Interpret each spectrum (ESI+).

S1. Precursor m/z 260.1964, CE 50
84.081[1.00] (C5H10N+),86.096[0.28] (C5H12N+),123.859[0.21],
139.041[0.16]
Annotation?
Likely H-Lys-Leu-OH, CC(C)CC(NC(=O)C(N)CCCCN)C(=O)O or a close isomer (C12H25N3O3, [M+H]+). Likely class: Carboxylic acids and derivatives. It comes off at 1161 s.
Ranked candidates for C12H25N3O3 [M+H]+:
  H-Lys-Leu-OH, CC(C)CC(NC(=O)C(N)CCCCN)C(=O)O, p=0.28
  something else, p=0.72

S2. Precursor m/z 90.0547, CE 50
44.049[1.00] (C2H6N+ (loss of CH2O2)),90.055[0.06] (C3H8NO2+ (precursor))
What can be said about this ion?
Tentatively Alanine, CC(N)C(=O)O (C3H7NO2, [M+H]+). Likely class: Carboxylic acids and derivatives. It comes off at 1160 s.
Ranked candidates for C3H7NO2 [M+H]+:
  Alanine, CC(N)C(=O)O, p=0.51
  Sarcosine, CNCC(=O)O, p=0.13
  something else, p=0.36

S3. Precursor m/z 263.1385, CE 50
70.065[1.00] (C4H8N+),86.096[0.07] (C5H12N+),108.381[0.04],
228.408[0.22],260.096[0.04]
Which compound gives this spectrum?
Best ion formula, uncertain: C14H19N2O3+. It comes off at 1162 s.
Ranked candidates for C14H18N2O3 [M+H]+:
  Prolylyphenylalanine, O=C(O)C(Cc1ccccc1)NC(=O)C1CCCN1, p=0.29
  something else, p=0.71

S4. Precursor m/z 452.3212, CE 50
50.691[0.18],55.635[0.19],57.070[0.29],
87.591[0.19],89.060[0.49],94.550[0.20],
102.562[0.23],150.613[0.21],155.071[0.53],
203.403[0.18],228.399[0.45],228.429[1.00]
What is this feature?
Best ion formula, uncertain: C22H46NO8+. Much of the strong signal is not assigned to this ion. It comes off at 1164 s.

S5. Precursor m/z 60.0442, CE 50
42.034[0.07] (C2H4N+ (loss of H2O)),43.018[0.48] (C2H3O+ (loss of NH3)),60.044[1.00] (C2H6NO+ (precursor))
What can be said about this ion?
Composition C2H6NO+; not identified further. May be an in-source fragment. It comes off at 1161 s.

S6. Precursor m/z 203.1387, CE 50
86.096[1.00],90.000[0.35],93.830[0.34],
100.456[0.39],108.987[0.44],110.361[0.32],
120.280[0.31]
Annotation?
Likely formula C9H18N2O3 ([M+H]+, ion C9H19N2O3+). Much of the strong signal is not assigned to this ion. It comes off at 1161 s.

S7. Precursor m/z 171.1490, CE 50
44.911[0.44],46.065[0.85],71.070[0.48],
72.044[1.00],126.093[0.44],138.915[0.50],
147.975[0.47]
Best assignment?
Best ion formula, uncertain: C9H19N2O+. Much of the strong signal is not assigned to this ion. It comes off at 1164 s.

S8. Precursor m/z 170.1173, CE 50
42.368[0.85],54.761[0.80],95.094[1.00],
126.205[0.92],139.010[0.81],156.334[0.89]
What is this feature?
Composition C9H16NO2+; not identified further. A better scan would help confirm this. Much of the strong signal is not assigned to this ion. It comes off at 1164 s.

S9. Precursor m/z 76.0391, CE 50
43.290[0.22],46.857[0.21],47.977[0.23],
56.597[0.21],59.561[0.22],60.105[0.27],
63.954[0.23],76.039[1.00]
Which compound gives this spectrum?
Best ion formula, uncertain: C2H6NO2+. A better scan would help confirm this. Much of the strong signal is not assigned to this ion. It comes off at 1160 s.

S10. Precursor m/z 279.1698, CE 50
70.065[0.40] (C4H8N+),86.097[0.52] (C5H12N+),120.081[1.00] (C8H10N+),
183.916[0.35],251.143[0.31]
Identity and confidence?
Likely H-Ile-Phe, CCC(C)C(N)C(=O)NC(Cc1ccccc1)C(=O)O or a close isomer (C15H22N2O3, [M+H]+). Likely class: Carboxylic acids and derivatives. It comes off at 1162 s.
Ranked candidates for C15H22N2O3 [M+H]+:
  H-Leu-Phe-OH, CC(C)CC(N)C(=O)NC(Cc1ccccc1)C(=O)O, p=0.15
  H-Ile-Phe, CCC(C)C(N)C(=O)NC(Cc1ccccc1)C(=O)O, p=0.04
  something else, p=0.81

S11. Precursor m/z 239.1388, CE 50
70.065[0.55] (C4H8N+),98.060[1.00] (C5H8NO+),137.956[0.33],
147.917[0.30],158.187[0.33],169.936[0.33]
What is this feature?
Best ion formula, uncertain: C12H19N2O3+. It comes off at 1161 s.

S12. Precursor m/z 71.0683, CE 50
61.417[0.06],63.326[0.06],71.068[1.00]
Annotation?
Composition C4H8N+; not identified further. What was isolated is the M+1 isotope of that ion. It comes off at 1164 s.

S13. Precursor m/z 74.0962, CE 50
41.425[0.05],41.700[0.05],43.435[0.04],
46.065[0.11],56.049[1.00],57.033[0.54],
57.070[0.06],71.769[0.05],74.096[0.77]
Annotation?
Likely formula C4H11N ([M+H]+, ion C4H12N+). The spectrum may be mixed. It comes off at 1162 s.

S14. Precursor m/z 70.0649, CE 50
41.039[0.01] (C3H5+ (loss of CH3N)),43.054[0.01] (C3H7+ (loss of HCN)),68.049[0.01],
70.065[1.00] (C4H8N+ (precursor))
What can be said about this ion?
Composition C4H8N+; not identified further. It comes off at 1161 s.

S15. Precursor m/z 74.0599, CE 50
46.065[0.09] (C2H8N+ (loss of CO)),56.049[0.92] (C3H6N+ (loss of H2O)),57.033[0.43] (C3H5O+ (loss of NH3)),
74.060[1.00] (C3H8NO+ (precursor))
What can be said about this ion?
Likely formula C3H7NO ([M+H]+, ion C3H8NO+). It comes off at 1160 s.
Ranked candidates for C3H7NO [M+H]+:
  Aminoacetone, CC(=O)CN, p=0.39
  Propanamide, CCC(N)=O, p=0.09
  2-aminoprop-2-en-1-ol, C=C(N)CO, p=0.03
  something else, p=0.49

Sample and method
Organism: Escherichia coli
MS platform: Thermo Orbitrap Exploris 240
Strain: clinical isolate
Dose: 4x MIC
Time: 0 h
Material: culture supernatant
Study: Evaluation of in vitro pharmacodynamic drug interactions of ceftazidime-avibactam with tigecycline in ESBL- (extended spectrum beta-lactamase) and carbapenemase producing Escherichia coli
